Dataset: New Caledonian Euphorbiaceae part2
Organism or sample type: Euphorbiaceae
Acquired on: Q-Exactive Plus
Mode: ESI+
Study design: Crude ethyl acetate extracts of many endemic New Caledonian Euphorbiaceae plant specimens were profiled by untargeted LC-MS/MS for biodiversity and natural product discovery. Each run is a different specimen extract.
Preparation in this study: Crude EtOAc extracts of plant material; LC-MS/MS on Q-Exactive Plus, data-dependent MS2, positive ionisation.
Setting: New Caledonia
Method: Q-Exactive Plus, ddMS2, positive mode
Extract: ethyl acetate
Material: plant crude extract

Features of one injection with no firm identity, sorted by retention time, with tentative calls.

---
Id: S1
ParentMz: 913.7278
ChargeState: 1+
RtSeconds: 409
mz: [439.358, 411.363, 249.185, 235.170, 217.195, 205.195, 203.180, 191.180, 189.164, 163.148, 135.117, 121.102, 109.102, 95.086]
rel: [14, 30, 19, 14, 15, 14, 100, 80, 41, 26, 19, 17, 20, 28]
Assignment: Small ions: 163.148 C12H19+, 135.117 C10H15+, 109.102 C8H13+, 95.086 C7H11+.

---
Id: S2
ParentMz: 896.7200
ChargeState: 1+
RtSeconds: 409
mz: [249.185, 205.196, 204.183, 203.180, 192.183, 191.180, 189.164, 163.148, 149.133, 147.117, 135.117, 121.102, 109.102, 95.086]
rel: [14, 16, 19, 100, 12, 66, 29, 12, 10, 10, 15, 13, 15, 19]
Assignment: Small ions: 163.148 C12H19+, 149.133 C11H17+, 147.117 C11H15+, 135.117 C10H15+, 109.102 C8H13+, 95.086 C7H11+.

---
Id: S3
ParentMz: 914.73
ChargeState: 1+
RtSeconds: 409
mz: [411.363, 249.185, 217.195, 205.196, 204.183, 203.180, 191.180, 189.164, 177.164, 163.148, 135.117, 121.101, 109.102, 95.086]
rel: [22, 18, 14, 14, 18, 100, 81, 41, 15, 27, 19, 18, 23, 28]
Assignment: The ion is C60H97O6+. What was isolated is the M+1 isotope of that ion.

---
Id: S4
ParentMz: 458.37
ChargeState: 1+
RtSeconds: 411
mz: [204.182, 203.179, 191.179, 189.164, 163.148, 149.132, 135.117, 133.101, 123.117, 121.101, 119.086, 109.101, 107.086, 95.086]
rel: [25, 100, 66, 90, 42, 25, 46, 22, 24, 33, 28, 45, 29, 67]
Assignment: C30H49O3+; most likely C30H48O3 as [M+H]+. No structure assigned. What was isolated is the M+1 isotope of that ion.

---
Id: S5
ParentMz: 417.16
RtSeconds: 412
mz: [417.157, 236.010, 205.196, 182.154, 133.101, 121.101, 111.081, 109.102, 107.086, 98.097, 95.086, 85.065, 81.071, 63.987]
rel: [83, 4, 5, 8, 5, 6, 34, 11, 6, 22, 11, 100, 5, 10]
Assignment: Small ions: 111.081 C7H11O+, 109.102 C8H13+, 107.086 C8H11+, 98.097 C6H12N+, 95.086 C7H11+, 85.065 C5H9O+.

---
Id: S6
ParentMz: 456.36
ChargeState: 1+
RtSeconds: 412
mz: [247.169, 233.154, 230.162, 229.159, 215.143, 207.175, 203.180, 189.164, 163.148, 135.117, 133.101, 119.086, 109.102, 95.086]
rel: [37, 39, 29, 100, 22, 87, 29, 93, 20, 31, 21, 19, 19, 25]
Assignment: Small ions: 163.148 C12H19+, 135.117 C10H15+, 119.086 C9H11+, 109.102 C8H13+, 95.086 C7H11+.

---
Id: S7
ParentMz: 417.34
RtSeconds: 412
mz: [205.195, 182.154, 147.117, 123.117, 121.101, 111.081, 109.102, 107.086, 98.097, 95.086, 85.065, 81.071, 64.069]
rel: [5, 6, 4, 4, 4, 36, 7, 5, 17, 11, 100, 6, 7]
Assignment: Small ions: 111.081 C7H11O+, 109.102 C8H13+, 107.086 C8H11+, 98.097 C6H12N+, 95.086 C7H11+, 85.065 C5H9O+, 81.071 C6H9+.

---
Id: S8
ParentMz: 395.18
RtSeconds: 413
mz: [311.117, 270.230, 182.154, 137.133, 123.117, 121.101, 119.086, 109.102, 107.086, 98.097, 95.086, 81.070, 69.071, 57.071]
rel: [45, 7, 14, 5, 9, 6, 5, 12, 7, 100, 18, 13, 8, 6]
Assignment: Small ions: 137.133 C10H17+, 123.117 C9H15+, 119.086 C9H11+, 109.102 C8H13+, 107.086 C8H11+, 98.097 C6H12N+, 95.086 C7H11+, 81.070 C6H9+, 69.071 C5H9+.
